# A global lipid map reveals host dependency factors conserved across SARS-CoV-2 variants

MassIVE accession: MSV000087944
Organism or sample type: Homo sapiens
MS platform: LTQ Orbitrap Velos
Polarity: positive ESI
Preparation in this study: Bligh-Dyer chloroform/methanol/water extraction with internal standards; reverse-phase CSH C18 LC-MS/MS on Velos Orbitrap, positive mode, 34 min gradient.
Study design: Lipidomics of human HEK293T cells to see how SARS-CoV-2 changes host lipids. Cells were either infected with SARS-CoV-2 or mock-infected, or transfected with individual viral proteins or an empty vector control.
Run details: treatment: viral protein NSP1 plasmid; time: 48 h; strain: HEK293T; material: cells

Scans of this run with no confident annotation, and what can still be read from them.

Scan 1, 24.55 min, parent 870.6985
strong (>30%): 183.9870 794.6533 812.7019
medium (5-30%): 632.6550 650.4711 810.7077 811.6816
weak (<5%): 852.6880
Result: Ion formula probably C50H97NO8P+.

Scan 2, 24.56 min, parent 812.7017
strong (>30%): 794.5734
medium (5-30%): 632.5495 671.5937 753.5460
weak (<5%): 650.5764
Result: Ion formula probably C48H94NO8+. Some main peaks are unassigned, so the spectrum may be mixed.

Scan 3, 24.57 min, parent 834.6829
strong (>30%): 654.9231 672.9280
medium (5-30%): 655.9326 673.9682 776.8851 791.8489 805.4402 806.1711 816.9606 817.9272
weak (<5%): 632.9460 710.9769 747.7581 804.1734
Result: Composition C48H93NNaO8+; not identified further. This ion alone may not settle the call.

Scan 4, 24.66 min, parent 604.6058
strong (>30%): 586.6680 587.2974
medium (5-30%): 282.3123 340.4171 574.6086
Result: Reads as inorganic or metal-containing ion. (p = 0.80)

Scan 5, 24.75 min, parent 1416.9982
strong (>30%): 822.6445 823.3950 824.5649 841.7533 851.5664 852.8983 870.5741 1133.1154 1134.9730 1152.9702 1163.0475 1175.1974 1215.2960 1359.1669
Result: Ion formula probably C77H144NO17P2+. This scan alone may not settle the call.

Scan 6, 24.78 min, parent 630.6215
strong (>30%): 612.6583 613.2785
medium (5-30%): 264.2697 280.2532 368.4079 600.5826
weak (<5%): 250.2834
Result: Composition C42H80NO2+; not identified further. This scan alone may not settle the call. Some main peaks are unassigned, so the spectrum may be mixed.

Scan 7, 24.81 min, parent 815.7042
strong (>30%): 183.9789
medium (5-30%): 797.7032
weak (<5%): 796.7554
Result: Ion formula probably C47H96N2O6P+.

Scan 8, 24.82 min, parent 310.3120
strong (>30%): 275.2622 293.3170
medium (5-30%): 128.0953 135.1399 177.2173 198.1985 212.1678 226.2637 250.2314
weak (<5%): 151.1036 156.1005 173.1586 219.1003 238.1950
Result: Ion formula probably C20H40NO+. Some main peaks are unassigned, so the spectrum may be mixed.

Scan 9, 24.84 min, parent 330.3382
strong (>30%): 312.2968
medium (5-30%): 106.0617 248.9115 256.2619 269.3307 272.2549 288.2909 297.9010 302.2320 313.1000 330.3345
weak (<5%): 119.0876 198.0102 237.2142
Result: Ion formula probably C20H44NO2+. Some main peaks are unassigned, so the spectrum may be mixed.

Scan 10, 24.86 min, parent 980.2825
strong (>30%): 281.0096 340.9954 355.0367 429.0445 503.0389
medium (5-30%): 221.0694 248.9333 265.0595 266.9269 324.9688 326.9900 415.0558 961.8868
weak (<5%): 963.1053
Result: Reads as siloxane background ion. This scan alone may not settle the call. (p = 0.93)

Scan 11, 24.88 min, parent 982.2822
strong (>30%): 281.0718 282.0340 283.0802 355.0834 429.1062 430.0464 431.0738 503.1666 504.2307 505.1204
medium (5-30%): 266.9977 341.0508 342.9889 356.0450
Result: Reads as siloxane background ion. This scan alone may not settle the call. (p = 0.93)

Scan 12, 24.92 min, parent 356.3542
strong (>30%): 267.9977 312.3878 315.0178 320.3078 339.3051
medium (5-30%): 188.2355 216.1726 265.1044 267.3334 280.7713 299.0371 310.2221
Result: Ion formula probably C22H46NO2+. Some main peaks are unassigned, so the spectrum may be mixed.

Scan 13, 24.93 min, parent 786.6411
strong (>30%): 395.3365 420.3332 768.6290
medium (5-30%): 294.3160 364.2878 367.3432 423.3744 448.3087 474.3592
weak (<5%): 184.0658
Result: Ion formula probably C45H89NO7P+. This scan alone may not settle the call.

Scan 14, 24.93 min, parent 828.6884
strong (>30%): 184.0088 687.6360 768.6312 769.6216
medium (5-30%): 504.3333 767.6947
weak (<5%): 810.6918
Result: Tentatively the lipid PC O-40:2 (C48H94NO7P, [M+H]+). This scan alone may not settle the call. (p = 0.69).
Annotated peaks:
  768.6312 = C45H87NO6P+ (C3H8O lost)

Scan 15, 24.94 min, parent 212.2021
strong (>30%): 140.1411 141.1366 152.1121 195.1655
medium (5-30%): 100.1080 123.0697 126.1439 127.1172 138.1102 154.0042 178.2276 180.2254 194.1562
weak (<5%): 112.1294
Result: Ion formula probably C13H26NO+. Some main peaks are unassigned, so the spectrum may be mixed.

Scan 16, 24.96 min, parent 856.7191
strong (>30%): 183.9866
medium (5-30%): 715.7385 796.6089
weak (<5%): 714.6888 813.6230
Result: Ion formula probably C50H99NO7P+. This scan alone may not settle the call.

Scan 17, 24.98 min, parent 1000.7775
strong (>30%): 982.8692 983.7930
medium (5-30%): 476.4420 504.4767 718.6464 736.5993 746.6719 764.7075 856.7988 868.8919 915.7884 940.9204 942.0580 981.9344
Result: Ion formula probably C60H107NO8P+. This scan alone may not settle the call.

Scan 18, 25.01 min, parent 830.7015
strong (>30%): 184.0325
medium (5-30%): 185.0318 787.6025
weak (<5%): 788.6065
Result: Ion formula probably C48H97NO7P+. This scan alone may not settle the call. (p = 0.88)

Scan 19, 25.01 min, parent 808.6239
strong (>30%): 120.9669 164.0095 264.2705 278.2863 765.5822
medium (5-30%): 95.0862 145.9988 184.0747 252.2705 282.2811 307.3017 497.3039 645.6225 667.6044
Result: Ion formula probably C47H87NO7P+. This scan alone may not settle the call. (p = 0.77).
Annotated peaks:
  95.0862 = C7H11+
  184.0747 = C5H15NO4P+
  252.2705 = C17H34N+
  264.2705 = C18H34N+
  278.2863 = C19H36N+
  282.2811 = C18H36NO+
  307.3017 = C21H39O+
  645.6225 = C43H81O3+ (C4H6NO4P lost)
  667.6044 = C45H79O3+ (C2H8NO4P lost)
  765.5822 = C45H82O7P+ (C2H5N lost)

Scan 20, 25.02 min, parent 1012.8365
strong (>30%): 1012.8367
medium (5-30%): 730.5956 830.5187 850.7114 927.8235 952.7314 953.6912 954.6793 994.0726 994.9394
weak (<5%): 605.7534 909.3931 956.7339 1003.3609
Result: Ion formula probably C66H110NO6+.

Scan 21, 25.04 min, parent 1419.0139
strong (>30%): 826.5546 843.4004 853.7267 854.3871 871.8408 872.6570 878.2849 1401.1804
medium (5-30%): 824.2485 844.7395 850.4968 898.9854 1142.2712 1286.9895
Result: Ion formula probably C77H146NO17P2+. Some main peaks are unassigned, so the spectrum may be mixed.

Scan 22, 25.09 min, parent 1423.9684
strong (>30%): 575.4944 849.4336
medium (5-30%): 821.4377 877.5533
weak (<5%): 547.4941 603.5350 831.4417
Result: Ion formula probably C77H142NaO17P2+. This scan alone may not settle the call. Some main peaks are unassigned, so the spectrum may be mixed.

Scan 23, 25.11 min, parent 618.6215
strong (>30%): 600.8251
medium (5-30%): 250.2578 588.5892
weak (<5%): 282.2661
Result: Ion formula probably C41H80NO2+. Some main peaks are unassigned, so the spectrum may be mixed.

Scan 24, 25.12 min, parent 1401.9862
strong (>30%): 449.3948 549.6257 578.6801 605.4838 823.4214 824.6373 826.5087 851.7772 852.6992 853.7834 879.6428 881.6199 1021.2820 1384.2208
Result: Ion formula probably C77H143O17P2+. This ion alone may not settle the call. Some main peaks are unassigned, so the spectrum may be mixed.

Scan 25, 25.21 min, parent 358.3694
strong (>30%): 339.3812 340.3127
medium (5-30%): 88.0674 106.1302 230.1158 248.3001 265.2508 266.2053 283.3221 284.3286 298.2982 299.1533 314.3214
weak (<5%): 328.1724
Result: Ion formula probably C22H48NO2+.

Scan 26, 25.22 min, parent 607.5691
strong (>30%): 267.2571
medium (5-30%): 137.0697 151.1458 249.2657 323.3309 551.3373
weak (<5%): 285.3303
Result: Ion formula probably C39H75O4+. This scan alone may not settle the call. Some main peaks are unassigned, so the spectrum may be mixed.

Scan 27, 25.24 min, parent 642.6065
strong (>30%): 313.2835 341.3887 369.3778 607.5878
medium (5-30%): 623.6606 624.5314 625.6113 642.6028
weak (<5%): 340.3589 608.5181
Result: Ion formula probably C39H80NO5+.

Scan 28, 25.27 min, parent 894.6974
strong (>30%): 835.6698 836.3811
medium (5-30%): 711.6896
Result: Ion formula probably C50H98NNaO8P+. This ion alone may not settle the call. Some main peaks are unassigned, so the spectrum may be mixed.

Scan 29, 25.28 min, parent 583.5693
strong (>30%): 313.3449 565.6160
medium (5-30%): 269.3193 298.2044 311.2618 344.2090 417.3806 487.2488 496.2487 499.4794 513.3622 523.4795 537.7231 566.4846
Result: Ion formula probably C37H75O4+. This scan alone may not settle the call.
